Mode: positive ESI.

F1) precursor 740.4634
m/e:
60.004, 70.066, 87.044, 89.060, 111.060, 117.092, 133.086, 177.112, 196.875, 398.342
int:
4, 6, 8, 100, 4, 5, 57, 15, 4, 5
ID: Likely HO-PEG16-OH, OCCOCCOCCOCCOCCOCCOCCOCCOCCOCCOCCOCCOCCOCCOCCOCCO (C32H66O17, [M+NH4]+). Likely class: Organooxygen compounds. Eluted at 3.3 min.
Ranked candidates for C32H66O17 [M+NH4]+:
HO-PEG16-OH, OCCOCCOCCOCCOCCOCCOCCOCCOCCOCCOCCOCCOCCOCCOCCOCCO: 0.82
something else: 0.18

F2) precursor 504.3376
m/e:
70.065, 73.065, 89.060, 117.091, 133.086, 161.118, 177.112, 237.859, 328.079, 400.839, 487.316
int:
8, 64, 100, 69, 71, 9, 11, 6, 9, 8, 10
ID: Tentatively CCOCCOCCOCCOCCOCCOCCOCCOCCOCCOCCO (C22H46O11, [M+NH4]+). Eluted at 3.3 min.
Ranked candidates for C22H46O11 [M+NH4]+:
CCOCCOCCOCCOCCOCCOCCOCCOCCOCCOCCO: 0.61
something else: 0.39

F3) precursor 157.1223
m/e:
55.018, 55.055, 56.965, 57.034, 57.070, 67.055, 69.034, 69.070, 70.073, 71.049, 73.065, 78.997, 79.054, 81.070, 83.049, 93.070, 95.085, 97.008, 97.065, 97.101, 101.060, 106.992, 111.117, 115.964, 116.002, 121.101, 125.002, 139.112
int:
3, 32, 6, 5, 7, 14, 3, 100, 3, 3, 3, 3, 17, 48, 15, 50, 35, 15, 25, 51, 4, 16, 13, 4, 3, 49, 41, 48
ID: Mass differences fit H2O to 139.112, 2 H2O to 121.101, CH2O2 to 111.117, C2H4O2 to 97.101. [M+H]+ of C9H16O2; a weak lead is Delta-nonalactone, CCCCC1CCCC(=O)O1 or something close to it. Likely class: Lactones. Eluted at 3.3 min.
Ranked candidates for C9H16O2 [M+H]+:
Delta-nonalactone, CCCCC1CCCC(=O)O1: 0.28
-Nonanolactone, CCCCCC1CCC(=O)O1: 0.14
3-Methyl-4-octanolide, CCCCC1OC(=O)CC1C: 0.05
4-Hydroxynonenal, CCCCCC(O)C=CC=O: 0.03
something else: 0.50

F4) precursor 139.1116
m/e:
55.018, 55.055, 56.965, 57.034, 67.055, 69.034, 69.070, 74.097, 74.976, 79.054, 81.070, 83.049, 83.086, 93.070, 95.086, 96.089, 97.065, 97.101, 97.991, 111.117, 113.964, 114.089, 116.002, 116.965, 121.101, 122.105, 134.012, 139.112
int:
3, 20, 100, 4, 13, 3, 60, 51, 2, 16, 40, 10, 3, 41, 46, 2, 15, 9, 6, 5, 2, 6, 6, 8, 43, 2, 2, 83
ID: Mass differences fit H2O to 121.101, C3H6 to 97.065, C2H6O to 93.070, C4H8 to 83.049. Peaks explained: 121.101 C9H13+, 95.086 C7H11+, 69.070 C5H9+. Ion formula C9H15O+; adduct and structure open. Eluted at 3.3 min.
Ranked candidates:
Trans,cis-2,6-Nonadienal, CCC=CCCC=CC=O as [M+H]+: 0.10
4-Hydroxynonenal, CCCCCC(O)C=CC=O as [M+H-H2O]+: 0.05
2-prop-2-enylcyclohexan-1-one, C=CCC1CCCCC1=O as [M+H]+: 0.03
something else: 0.82

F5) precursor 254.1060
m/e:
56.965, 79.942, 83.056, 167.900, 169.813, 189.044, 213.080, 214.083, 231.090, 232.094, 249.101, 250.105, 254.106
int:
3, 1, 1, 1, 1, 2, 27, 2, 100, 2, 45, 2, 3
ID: Reads as metal adduct ion. Eluted at 3.3 min.

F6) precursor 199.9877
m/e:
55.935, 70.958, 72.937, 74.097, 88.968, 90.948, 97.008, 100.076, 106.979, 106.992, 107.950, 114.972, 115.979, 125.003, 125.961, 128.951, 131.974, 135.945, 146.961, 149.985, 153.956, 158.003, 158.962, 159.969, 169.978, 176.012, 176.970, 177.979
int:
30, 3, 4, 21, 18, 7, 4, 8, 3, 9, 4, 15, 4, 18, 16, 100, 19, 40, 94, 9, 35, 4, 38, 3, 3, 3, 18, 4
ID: Reads as inorganic or metal-containing ion. Eluted at 3.3 min.

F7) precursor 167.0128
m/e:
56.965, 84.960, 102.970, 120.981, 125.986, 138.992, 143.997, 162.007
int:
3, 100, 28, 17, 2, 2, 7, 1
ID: Reads as inorganic or metal-containing ion. Eluted at 3.3 min.

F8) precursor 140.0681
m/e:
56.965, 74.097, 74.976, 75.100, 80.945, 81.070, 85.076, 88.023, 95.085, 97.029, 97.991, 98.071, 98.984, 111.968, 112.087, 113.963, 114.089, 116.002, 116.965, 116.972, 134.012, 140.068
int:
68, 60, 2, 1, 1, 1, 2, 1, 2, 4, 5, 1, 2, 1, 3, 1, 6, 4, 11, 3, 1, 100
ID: Ion formula C5H11NNaO2+; adduct and structure open. Another ion of the same compound would help confirm this. Some main peaks are unassigned, so the spectrum may be mixed. Eluted at 3.4 min.

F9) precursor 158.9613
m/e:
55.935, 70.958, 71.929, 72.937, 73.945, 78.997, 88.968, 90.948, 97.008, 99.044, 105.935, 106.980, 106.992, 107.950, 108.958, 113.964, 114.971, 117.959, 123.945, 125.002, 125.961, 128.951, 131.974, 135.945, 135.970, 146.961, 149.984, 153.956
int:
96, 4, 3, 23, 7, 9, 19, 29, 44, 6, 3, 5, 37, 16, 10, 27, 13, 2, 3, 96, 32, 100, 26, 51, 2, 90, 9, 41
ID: Reads as inorganic or metal-containing ion. Eluted at 3.4 min.

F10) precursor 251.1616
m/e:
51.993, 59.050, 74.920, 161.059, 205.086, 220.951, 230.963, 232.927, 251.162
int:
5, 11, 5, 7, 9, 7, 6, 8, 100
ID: Tentative composition C13H24NaO3+. Eluted at 3.5 min.

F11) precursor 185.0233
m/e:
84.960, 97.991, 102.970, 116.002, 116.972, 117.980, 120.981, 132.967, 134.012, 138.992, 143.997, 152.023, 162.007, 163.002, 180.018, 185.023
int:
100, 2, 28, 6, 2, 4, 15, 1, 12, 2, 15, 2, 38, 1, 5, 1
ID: Probably not a sample metabolite as such: calcium adduct ion, CaC5H9N2O3+. Eluted at 3.5 min.

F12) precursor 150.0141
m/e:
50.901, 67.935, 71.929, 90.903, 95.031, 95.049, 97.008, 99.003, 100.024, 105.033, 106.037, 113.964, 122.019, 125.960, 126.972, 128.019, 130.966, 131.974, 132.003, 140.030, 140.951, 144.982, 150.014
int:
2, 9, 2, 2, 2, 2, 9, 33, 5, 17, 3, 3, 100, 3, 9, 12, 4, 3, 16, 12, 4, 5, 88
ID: Probably not a sample metabolite as such: magnesium adduct ion, MgC4H7O3Na+. Eluted at 3.5 min.

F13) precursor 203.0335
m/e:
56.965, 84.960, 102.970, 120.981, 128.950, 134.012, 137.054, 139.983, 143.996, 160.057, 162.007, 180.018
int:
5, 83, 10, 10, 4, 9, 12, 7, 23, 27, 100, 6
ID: Probably not a sample metabolite as such: calcium adduct ion, CaC5H11N2O4+. Eluted at 3.5 min.

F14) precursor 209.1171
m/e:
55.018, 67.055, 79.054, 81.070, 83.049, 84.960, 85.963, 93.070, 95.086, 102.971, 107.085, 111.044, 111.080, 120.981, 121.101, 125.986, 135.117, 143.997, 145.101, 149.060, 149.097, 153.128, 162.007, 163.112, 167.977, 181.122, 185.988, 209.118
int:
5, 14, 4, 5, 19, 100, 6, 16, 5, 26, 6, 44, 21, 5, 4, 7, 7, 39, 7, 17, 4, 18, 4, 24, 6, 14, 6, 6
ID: Mass differences fit CO to 181.122, CH2O2 to 163.112. Assigned ions: 163.112 C11H15O+, 111.080 C7H11O+, 111.044 C6H7O2+, 83.049 C5H7O+. Ion formula C12H17O3+; adduct and structure open. May be an in-source fragment. Eluted at 3.5 min.

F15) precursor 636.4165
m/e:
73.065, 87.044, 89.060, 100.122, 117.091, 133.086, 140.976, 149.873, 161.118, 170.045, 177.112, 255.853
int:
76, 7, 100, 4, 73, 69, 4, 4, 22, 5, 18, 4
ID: Assigned ions: 117.091 C6H13O2+, 89.060 C4H9O2+, 73.065 C4H9O+. Tentatively CCOCCOCCOCCOCCOCCOCCOCCOCCOCCOCCOCCOCCOCCO (C28H58O14, [M+NH4]+). Likely class: Organooxygen compounds. Eluted at 3.5 min.
Ranked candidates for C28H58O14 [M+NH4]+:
CCOCCOCCOCCOCCOCCOCCOCCOCCOCCOCCOCCOCCOCCO: 0.68
something else: 0.32

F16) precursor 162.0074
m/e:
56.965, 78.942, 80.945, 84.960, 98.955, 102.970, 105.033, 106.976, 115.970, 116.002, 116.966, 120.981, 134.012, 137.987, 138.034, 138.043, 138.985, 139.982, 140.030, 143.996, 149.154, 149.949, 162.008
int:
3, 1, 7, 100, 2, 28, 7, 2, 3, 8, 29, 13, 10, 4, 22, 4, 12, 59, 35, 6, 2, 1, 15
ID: Reads as inorganic or metal-containing ion. Eluted at 3.5 min.

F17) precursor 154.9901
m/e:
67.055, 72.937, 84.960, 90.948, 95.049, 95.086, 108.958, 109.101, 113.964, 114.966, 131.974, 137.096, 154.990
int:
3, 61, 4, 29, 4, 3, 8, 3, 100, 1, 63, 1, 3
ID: Reads as inorganic or metal-containing ion. Eluted at 3.6 min.

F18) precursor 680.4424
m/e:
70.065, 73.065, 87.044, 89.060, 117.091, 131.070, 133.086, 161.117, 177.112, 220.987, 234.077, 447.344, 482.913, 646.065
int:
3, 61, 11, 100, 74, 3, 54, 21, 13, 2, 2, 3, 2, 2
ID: Tentatively CCOCCOCCOCCOCCOCCOCCOCCOCCOCCOCCOCCOCCOCCOCCO (C30H62O15, [M+NH4]+). Eluted at 3.6 min.
Ranked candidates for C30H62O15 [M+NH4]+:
CCOCCOCCOCCOCCOCCOCCOCCOCCOCCOCCOCCOCCOCCOCCO: 0.67
something else: 0.33

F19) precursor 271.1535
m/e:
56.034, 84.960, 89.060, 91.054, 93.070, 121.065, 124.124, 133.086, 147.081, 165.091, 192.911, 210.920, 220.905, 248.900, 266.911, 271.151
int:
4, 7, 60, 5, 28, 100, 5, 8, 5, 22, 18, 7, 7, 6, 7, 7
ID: Fragments: 121.065 C8H9O+, 93.070 C7H9+, 89.060 C4H9O2+. Likely 2-[2-[2-(2-phenoxyethoxy)ethoxy]ethoxy]ethanol, OCCOCCOCCOCCOc1ccccc1 (C14H22O5, [M+H]+). Likely class: Phenol ethers. Eluted at 3.6 min.
Ranked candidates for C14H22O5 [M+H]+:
2-[2-[2-(2-phenoxyethoxy)ethoxy]ethoxy]ethanol, OCCOCCOCCOCCOc1ccccc1: 0.74
something else: 0.26

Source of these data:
Source: Homo sapiens
Acquired on: Q Exactive
Material: saliva
Time: waking
Extract: 80% methanol
Project: SEED - Saliva Dataset
Keywords: saliva, human, SEED
